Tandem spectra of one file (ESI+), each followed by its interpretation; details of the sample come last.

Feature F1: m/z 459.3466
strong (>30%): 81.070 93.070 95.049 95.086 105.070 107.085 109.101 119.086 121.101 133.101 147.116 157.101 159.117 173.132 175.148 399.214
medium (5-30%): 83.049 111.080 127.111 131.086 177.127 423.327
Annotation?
Low-mass fragments fit 159.117 C12H15+, 157.101 C12H13+, 147.116 C11H15+, 133.101 C10H13+, 131.086 C10H11+, 121.101 C9H13+, 119.086 C9H11+, 109.101 C8H13+, 107.085 C8H11+, 105.070 C8H9+, 95.086 C7H11+, 95.049 C6H7O+, 93.070 C7H9+, 83.049 C5H7O+, 81.070 C6H9+. Formula: undetermined. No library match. Observed at 585 s.

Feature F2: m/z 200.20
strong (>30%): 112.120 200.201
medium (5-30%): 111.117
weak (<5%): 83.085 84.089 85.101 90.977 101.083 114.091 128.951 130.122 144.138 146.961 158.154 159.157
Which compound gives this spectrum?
Low-mass fragments fit 158.154 C9H20NO+, 111.117 C8H15+. Formula: undetermined. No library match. Observed at 581 s.

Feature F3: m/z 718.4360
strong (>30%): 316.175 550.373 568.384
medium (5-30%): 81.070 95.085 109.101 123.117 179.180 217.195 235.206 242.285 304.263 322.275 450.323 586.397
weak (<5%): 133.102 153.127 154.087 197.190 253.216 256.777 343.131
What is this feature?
Low-mass fragments fit 123.117 C9H15+, 109.101 C8H13+, 95.085 C7H11+, 81.070 C6H9+. Formula: undetermined. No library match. Observed at 608 s.

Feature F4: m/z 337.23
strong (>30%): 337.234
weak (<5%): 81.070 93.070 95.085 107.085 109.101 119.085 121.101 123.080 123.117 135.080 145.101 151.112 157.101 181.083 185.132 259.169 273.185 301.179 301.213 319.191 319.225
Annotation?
Low-mass fragments fit 151.112 C10H15O+, 145.101 C11H13+, 123.117 C9H15+, 121.101 C9H13+, 119.085 C9H11+, 109.101 C8H13+, 107.085 C8H11+, 95.085 C7H11+, 93.070 C7H9+, 81.070 C6H9+. Formula: undetermined. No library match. Observed at 586 s.

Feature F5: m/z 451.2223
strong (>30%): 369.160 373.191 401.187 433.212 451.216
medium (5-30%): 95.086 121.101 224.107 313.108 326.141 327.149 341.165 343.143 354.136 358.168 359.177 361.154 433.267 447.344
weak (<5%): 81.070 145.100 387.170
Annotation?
Low-mass fragments fit 121.101 C9H13+, 95.086 C7H11+. Formula: undetermined. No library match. Observed at 588 s.

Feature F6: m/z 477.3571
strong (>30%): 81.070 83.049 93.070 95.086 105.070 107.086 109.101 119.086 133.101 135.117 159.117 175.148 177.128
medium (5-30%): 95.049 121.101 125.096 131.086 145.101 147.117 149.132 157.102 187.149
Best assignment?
Low-mass fragments fit 159.117 C12H15+, 157.102 C12H13+, 149.132 C11H17+, 147.117 C11H15+, 145.101 C11H13+, 135.117 C10H15+, 133.101 C10H13+, 131.086 C10H11+, 125.096 C8H13O+, 121.101 C9H13+, 119.086 C9H11+, 109.101 C8H13+, 107.086 C8H11+, 105.070 C8H9+, 95.086 C7H11+, 93.070 C7H9+, 83.049 C5H7O+, 81.070 C6H9+. Formula: undetermined. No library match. Observed at 584 s.

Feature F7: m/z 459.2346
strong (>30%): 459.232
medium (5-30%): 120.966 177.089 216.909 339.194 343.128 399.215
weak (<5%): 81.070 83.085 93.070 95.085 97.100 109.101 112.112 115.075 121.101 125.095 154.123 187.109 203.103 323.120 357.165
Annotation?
Low-mass fragments fit 121.101 C9H13+, 112.112 C7H14N+, 109.101 C8H13+, 97.100 C7H13+, 95.085 C7H11+, 93.070 C7H9+, 83.085 C6H11+, 81.070 C6H9+. Formula: undetermined. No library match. Observed at 609 s.

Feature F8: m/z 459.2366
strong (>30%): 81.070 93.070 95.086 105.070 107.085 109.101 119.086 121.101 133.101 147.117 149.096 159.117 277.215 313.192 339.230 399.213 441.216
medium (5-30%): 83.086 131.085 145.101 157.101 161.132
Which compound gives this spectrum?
Low-mass fragments fit 161.132 C12H17+, 159.117 C12H15+, 157.101 C12H13+, 149.096 C10H13O+, 147.117 C11H15+, 145.101 C11H13+, 133.101 C10H13+, 131.085 C10H11+, 121.101 C9H13+, 119.086 C9H11+, 109.101 C8H13+, 107.085 C8H11+, 105.070 C8H9+, 95.086 C7H11+, 93.070 C7H9+, 83.086 C6H11+, 81.070 C6H9+. Formula: undetermined. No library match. Observed at 582 s.

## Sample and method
Source given for the study: environmental samples
Instrument: Q Exactive
Study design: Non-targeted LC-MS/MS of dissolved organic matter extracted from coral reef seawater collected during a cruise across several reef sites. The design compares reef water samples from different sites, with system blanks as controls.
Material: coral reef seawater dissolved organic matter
Setting: coral reef
Extract: PPL solid phase extraction
Project: Coral Reef DOM - HRAMP
Repository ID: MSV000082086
